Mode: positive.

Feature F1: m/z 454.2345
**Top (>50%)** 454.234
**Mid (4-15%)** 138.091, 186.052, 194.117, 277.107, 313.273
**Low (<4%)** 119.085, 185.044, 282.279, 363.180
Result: Ranked ion formulas (unconfirmed): C23H37NO6P+ 0.60. Assuming C23H37NO6P+: main product ions: 194.117 C11H16NO2+, 186.052 C4H13NO5P+, 138.091 C8H12NO+, 119.085 C9H11+. Observed at 6.7 min.

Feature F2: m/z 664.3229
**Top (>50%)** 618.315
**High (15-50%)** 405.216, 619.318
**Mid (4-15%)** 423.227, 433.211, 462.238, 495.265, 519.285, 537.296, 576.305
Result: Ranked ion formulas (unconfirmed): C36H46N3O9+ 0.13. Observed at 5.3 min.

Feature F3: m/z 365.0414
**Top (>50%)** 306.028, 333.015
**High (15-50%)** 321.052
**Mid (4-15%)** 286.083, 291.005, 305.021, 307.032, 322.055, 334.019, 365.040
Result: Precursor loses CH4O to 333.015, CO2 to 321.052. Ranked ion formulas (unconfirmed): C17H14ClO7+ 0.37; C16H14O8P+ 0.31. Observed at 5.0 min.

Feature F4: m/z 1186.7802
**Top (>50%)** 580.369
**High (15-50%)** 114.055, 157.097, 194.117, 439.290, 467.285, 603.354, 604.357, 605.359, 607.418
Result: Fragments with one fitting formula: 157.097 C7H13N2O2+, 114.055 C5H8NO2+. Observed at 5.3 min.

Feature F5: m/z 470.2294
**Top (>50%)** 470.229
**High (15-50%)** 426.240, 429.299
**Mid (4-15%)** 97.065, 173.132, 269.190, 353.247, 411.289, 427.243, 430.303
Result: Precursor loses CO2 to 426.240. Fragments with one fitting formula: 173.132 C13H17+, 97.065 C6H9O+. Observed at 6.8 min.

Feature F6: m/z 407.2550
**Top (>50%)** 407.253 [C25H36NaO3+ precursor]
**High (15-50%)** 135.044 [C8H7O2+], 154.050, 210.112, 362.236
**Mid (4-15%)** 81.070 [C6H9+], 95.085 [C7H11+], 109.028 [C6H5O2+], 109.101 [C8H13+], 367.263 [C25H35O2+]
Result: Ion formula C25H36NaO3+; adduct and structure open. Another ion of the same compound would help confirm this. Confidence 0.93. Observed at 7.2 min.

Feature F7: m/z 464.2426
**Top (>50%)** 91.054 [C7H7+], 120.081 [C8H10N+], 363.250, 403.281, 446.232 [C28H32NO4+]
**High (15-50%)** 127.039 [C6H7O3+], 161.096 [C11H13O+], 258.148 [C16H20NO2+], 290.153 [C20H20NO+], 428.221 [C28H30NO3+]
Result: Best ion formula, uncertain: C28H34NO5+. Another ion of the same compound would help confirm this. Confidence 0.51. Observed at 6.1 min.

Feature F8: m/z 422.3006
**Top (>50%)** 100.112 [C6H14N+], 182.117 [C10H16NO2+]
**High (15-50%)** 70.065 [C4H8N+], 154.122 [C9H16NO+], 422.302 [C23H40N3O4+ precursor]
**Mid (4-15%)** 101.115, 183.121, 295.201 [C16H27N2O3+]
**Low (<4%)** 267.206
Result: Best ion formula, uncertain: C23H40N3O4+. Confidence 0.78. Observed at 4.9 min.

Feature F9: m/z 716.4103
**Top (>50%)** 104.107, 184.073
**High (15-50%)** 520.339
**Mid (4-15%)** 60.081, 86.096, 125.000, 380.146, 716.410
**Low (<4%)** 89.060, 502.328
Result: Fragments with one fitting formula: 104.107 C5H14NO+, 86.096 C5H12N+. Possible markers: 104.107 (choline). Ranked ion formulas (unconfirmed): C38H58N3O10+ 0.13. Observed at 6.5 min.

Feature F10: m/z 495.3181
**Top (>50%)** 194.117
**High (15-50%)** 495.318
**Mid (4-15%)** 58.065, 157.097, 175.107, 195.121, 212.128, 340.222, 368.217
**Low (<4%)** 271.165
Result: Fragments with one fitting formula: 157.097 C7H13N2O2+, 58.065 C3H8N+. Observed at 4.9 min.

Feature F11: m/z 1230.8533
**Top (>50%)** 607.416
**High (15-50%)** 114.055 [C5H8NO2+], 157.097 [C7H13N2O2+], 183.149 [C10H19N2O+], 242.185 [C12H24N3O2+], 270.180 [C13H24N3O3+], 338.243 [C18H32N3O3+], 480.316, 608.419
**Mid (4-15%)** 452.321
Result: Ion C62H112N13O12+, likely [2M+NH4]+ of C31H54N6O6; structure open. Another ion of the same compound would help confirm this. Confidence 0.92. Observed at 5.2 min.

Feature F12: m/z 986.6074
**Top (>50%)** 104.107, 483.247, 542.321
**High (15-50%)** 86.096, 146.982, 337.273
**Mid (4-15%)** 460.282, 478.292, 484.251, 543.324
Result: Fragments with one fitting formula: 104.107 C5H14NO+, 86.096 C5H12N+. Possible markers: 104.107 (choline). Observed at 6.3 min.

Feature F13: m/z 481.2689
**Top (>50%)** 194.117 [C11H16NO2+]
**High (15-50%)** 58.065 [C3H8N+], 157.097 [C7H13N2O2+], 453.306
**Mid (4-15%)** 70.065 [C4H8N+], 175.107 [C7H15N2O3+], 212.128 [C11H18NO3+], 271.165 [C13H23N2O4+], 368.254, 454.309
Result: Ion C28H37N2O5+, likely [M+NH4]+ of C28H33NO5; structure open. Confidence 0.86. Observed at 6.0 min.
Structure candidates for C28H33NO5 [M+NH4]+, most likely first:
CC1=CCC(=O)OC23C(=O)NC(Cc4ccccc4)C2C(C)C2(C)OC2C3C=CCC(C)C1=O, p=0.15
Arundisin F, CC1=CCOC(=O)OC23C(=O)NC(Cc4ccccc4)C2C(C)C(C)=CC3C=CCC(C)C1=O, p=0.04
something else, p=0.81

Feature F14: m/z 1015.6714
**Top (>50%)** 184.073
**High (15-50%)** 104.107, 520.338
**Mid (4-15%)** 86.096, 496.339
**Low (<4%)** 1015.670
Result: Fragments with one fitting formula: 104.107 C5H14NO+, 86.096 C5H12N+. Possible markers: 104.107 (choline). Observed at 6.3 min.

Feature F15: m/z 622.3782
**Top (>50%)** 100.112 [C6H14N+], 171.076 [C7H11N2O3+], 285.144 [C13H21N2O5+]
**High (15-50%)** 194.117 [C11H16NO2+], 208.133 [C12H18NO2+], 336.191 [C17H26N3O4+], 354.201 [C17H28N3O5+], 382.196 [C18H28N3O6+], 467.273, 622.384 [C31H52N5O8+ precursor]
Result: Ion C31H52N5O8+, likely [M+H]+ of C31H51N5O8; structure open. Confidence 0.81. Observed at 6.2 min.

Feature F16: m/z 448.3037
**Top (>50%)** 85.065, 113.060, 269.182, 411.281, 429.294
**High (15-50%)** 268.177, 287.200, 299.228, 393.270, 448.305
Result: Best ion formula, uncertain: C26H42NO5+. Another ion of the same compound would help confirm this. Observed at 5.2 min.

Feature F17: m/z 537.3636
**Top (>50%)** 100.112 [C6H14N+], 212.128 [C11H18NO3+]
**High (15-50%)** 70.065 [C4H8N+], 71.049 [C4H7O+], 182.117 [C10H16NO2+], 184.133 [C10H18NO2+], 347.221 [C21H31O4+], 452.311 [C24H42N3O5+], 537.365 [C28H49N4O6+ precursor]
**Mid (4-15%)** 83.085 [C6H11+]
Result: Ion C28H49N4O6+, likely [M+H]+ of C28H48N4O6; structure open. Likely class: Peptidomimetics. Confidence 0.89. Observed at 4.7 min.

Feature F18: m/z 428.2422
**Top (>50%)** 123.080 [C8H11O+], 409.273
**High (15-50%)** 91.054 [C7H7+], 105.070 [C8H9+], 119.049 [C8H7O+], 120.081 [C8H10N+], 161.059 [C10H9O2+], 229.159 [C16H21O+], 392.221 [C25H30NO3+], 410.277
Result: Ion C25H34NO5+, likely [M+H]+ of C25H33NO5; structure open. Confidence 0.81. Observed at 4.8 min.
Structure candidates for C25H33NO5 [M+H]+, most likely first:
Cytochalasin Z15, CC(=O)C(O)C(C)CC=CC1C(O)C(C)=C(C)C2C(Cc3ccccc3)NC(=O)C12O, p=0.13
Cytochalasin Z15E, CC(=O)C(O)C(C)CC=CC1C2OC2(C)C(C)C2C(Cc3ccccc3)NC(=O)C12O, p=0.05
something else, p=0.82

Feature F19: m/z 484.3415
**Top (>50%)** 484.341 [C30H46NO4+ precursor]
**High (15-50%)** 434.304 [C29H40NO2+], 443.278, 466.331 [C30H44NO3+]
**Mid (4-15%)** 109.101 [C8H13+], 194.117 [C11H16NO2+], 195.121, 232.133 [C14H18NO2+], 455.312, 467.333
Result: Ion C30H46NO4+, likely [M+H]+ of C30H45NO4; structure open. Confidence 0.76. Observed at 6.0 min.

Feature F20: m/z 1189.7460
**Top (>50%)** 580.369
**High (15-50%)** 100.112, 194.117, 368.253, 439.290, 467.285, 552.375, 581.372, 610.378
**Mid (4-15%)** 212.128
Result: Fragments with one fitting formula: 100.112 C6H14N+. Observed at 5.3 min.

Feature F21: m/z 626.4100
**Top (>50%)** 100.112 [C6H14N+], 114.055 [C5H8NO2+]
**High (15-50%)** 58.065 [C3H8N+], 175.107 [C7H15N2O3+], 192.102 [C11H14NO2+], 194.118 [C11H16NO2+], 212.128 [C11H18NO3+], 452.306 [C19H42N5O7+], 499.309, 626.405 [C31H56N5O8+ precursor]
Result: Ion C31H56N5O8+, likely [M+H]+ of C31H55N5O8; structure open. Likely class: Peptidomimetics. This scan alone may not settle the call. Confidence 0.86. Observed at 4.7 min.

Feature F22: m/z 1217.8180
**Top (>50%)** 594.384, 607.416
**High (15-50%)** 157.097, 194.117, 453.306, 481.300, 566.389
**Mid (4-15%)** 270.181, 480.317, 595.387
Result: Fragments with one fitting formula: 157.097 C7H13N2O2+. Observed at 5.4 min.

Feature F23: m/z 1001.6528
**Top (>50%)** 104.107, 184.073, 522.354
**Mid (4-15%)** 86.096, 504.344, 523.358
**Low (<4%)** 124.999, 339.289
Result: Fragments with one fitting formula: 104.107 C5H14NO+, 86.096 C5H12N+. Possible markers: 104.107 (choline). Observed at 6.6 min.

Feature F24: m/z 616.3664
**Top (>50%)** 616.366 [C30H51N5NaO7+ precursor]
**Mid (4-15%)** 59.049 [C3H7O+]
**Low (<4%)** 57.070 [C4H9+], 60.053, 89.060, 115.112 [C7H15O+], 173.153 [C10H21O2+], 310.173 [C13H25N3NaO4+], 360.226 [C18H31N3NaO3+], 588.373 [C29H51N5NaO6+]
Result: Ion C30H51N5NaO7+, likely [M+Na]+ of C30H51N5O7; structure open. Likely class: Peptidomimetics. Another ion of the same compound would help confirm this. Confidence 0.83. Observed at 7.2 min.

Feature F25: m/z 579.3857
**Top (>50%)** 114.055 [C5H8NO2+], 157.097 [C7H13N2O2+], 169.133 [C9H17N2O+], 270.181 [C13H24N3O3+]
**High (15-50%)** 86.096 [C5H12N+], 199.144 [C10H19N2O2+], 242.186 [C12H24N3O2+], 310.212 [C16H28N3O3+], 466.302 [C23H40N5O5+], 579.384 [C29H51N6O6+ precursor]
Result: Ion C29H51N6O6+, likely [M+H]+ of C29H50N6O6; structure open. Confidence 0.79. Observed at 4.7 min.
Structure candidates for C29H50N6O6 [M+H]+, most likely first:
CCC(C)C1NC(=O)C2CCCN2C(=O)C(CC(C)C)NC(=O)CCNC(=O)C(C)N(C)C(=O)C(C(C)C)NC1=O, p=0.10
CCCC1NC(=O)CCNC(=O)C(C)N(C)C(=O)C(C(C)C)N(C)C(=O)C(C(C)CC)NC(=O)C2CCCN2C1=O, p=0.07
something else, p=0.83

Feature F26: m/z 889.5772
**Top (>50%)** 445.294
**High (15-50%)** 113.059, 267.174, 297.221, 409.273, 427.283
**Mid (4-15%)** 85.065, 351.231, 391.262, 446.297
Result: The ion at 445.294 would be the monomer if this is a proton-bound dimer. Fragments with one fitting formula: 113.059 C6H9O2+, 85.065 C5H9O+. Observed at 5.6 min.

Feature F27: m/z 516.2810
**Top (>50%)** 84.081 [C5H10N+], 334.175 [C17H24N3O4+]
**High (15-50%)** 155.118 [C8H15N2O+], 231.149 [C14H19N2O+], 259.144 [C15H19N2O2+]
**Mid (4-15%)** 58.065 [C3H8N+], 70.065 [C4H8N+], 183.113 [C9H15N2O2+], 223.107 [C11H15N2O3+], 335.179
Result: Ion C26H38N5O6+, likely [M+H]+ of C26H37N5O6; structure open. Confidence 0.89. Observed at 7.0 min.

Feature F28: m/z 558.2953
**Top (>50%)** 104.107 [C5H14NO+]
**High (15-50%)** 86.096 [C5H12N+], 499.221 [C23H41KO7P+], 558.294 [C26H50KNO7P+ precursor]
Result: A weak lead: LPC 18:2, C26H50NO7P, [M+K]+. Confidence 0.58. Observed at 6.3 min.

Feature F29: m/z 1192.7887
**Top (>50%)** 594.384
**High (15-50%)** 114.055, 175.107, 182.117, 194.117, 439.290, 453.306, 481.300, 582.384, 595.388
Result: Fragments with one fitting formula: 114.055 C5H8NO2+. Observed at 5.6 min.

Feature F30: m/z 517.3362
**Top (>50%)** 81.070 [C6H9+], 95.085 [C7H11+], 184.073 [C5H15NO4P+], 245.226 [C18H29+], 263.237 [C18H31O+], 359.171 [C16H28N2O5P+]
**High (15-50%)** 67.054 [C5H7+], 104.107 [C5H14NO+], 109.101 [C8H13+], 337.273 [C21H37O3+]
Result: Best ion formula, uncertain: C26H50N2O6P+. Confidence 0.50. Observed at 6.1 min.

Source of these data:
Species: Alternaria
Instrument: Q Exactive
Preparation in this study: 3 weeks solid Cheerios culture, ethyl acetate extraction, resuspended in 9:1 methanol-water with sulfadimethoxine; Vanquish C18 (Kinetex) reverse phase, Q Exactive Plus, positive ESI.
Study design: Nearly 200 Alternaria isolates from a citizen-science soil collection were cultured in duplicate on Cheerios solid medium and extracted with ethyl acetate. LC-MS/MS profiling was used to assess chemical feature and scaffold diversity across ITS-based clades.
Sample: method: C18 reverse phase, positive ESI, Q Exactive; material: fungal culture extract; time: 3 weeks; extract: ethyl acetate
Project: Chemical and Genetic Fungal Diversity
Tags: LCMS, ALTERNARIA
MassIVE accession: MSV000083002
